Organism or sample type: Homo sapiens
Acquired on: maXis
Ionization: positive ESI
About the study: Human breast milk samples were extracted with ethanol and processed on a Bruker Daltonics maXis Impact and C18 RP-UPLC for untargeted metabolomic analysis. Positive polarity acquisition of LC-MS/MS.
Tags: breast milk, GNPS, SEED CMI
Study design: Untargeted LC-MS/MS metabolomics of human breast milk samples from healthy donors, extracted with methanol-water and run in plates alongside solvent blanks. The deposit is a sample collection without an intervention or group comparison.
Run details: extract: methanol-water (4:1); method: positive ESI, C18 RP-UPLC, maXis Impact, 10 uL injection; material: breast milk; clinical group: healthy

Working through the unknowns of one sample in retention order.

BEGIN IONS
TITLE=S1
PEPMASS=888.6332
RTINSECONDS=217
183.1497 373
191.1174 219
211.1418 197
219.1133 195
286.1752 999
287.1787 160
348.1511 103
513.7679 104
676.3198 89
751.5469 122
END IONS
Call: No annotation.

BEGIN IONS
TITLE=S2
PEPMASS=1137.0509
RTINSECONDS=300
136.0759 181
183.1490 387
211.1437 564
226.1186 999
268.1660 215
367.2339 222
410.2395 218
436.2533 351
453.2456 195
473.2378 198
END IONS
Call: Fragments with one fitting formula: 136.0759 C8H10NO+.

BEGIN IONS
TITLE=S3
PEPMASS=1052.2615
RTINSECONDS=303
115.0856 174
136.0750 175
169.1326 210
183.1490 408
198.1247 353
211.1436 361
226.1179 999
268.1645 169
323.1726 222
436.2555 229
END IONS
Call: Fragments with one fitting formula: 115.0856 C5H11N2O+.

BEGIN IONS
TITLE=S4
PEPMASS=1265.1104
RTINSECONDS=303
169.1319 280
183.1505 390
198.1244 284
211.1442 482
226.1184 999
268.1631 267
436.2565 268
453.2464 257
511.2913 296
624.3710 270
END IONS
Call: No annotation.

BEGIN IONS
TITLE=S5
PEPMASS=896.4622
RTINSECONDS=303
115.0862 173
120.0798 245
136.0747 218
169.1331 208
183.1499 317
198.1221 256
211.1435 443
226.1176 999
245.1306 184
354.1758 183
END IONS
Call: Fragments with one fitting formula: 169.1331 C9H17N2O+, 120.0798 C8H10N+, 115.0862 C5H11N2O+.

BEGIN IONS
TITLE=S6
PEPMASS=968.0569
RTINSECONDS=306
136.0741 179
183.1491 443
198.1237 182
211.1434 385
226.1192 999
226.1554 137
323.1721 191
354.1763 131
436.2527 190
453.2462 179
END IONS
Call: Not annotated.

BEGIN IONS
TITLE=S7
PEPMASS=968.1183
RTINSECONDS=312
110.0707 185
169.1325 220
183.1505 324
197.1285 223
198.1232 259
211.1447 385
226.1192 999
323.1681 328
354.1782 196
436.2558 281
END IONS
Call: Fragments with one fitting formula: 110.0707 C5H8N3+.

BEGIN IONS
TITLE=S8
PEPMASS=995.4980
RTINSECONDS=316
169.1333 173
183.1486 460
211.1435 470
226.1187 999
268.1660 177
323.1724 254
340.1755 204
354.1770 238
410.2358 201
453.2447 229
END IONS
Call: Fragments with one fitting formula: 169.1333 C9H17N2O+.

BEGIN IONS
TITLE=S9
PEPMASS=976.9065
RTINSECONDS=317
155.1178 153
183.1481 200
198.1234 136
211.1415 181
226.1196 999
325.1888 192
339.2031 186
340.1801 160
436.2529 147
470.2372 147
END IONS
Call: Fragments with one fitting formula: 155.1178 C8H15N2O+.

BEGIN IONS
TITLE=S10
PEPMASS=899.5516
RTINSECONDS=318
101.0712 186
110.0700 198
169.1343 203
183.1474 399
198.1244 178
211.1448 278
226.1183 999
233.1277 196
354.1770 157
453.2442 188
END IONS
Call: Fragments with one fitting formula: 110.0700 C5H8N3+, 101.0712 C4H9N2O+.

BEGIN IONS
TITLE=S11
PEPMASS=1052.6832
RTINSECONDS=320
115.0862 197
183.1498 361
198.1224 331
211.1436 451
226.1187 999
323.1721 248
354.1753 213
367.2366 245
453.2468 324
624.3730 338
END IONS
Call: Fragments with one fitting formula: 115.0862 C5H11N2O+.

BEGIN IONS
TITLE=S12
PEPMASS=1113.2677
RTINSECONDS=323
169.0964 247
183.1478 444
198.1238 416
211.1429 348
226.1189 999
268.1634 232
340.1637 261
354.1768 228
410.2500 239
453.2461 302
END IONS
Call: No confident match or formula.

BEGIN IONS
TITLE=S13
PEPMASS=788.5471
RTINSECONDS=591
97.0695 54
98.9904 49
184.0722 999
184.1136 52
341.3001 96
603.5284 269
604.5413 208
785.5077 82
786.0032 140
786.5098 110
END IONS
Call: Ion C42H79NO10P+, likely [M+H]+ of C42H78NO10P; structure open. This scan alone may not settle the call. (p = 0.78).
Peak formulas, by exact mass: 604.5413: C35H75NO4P+; 184.0722: C5H15NO4P+
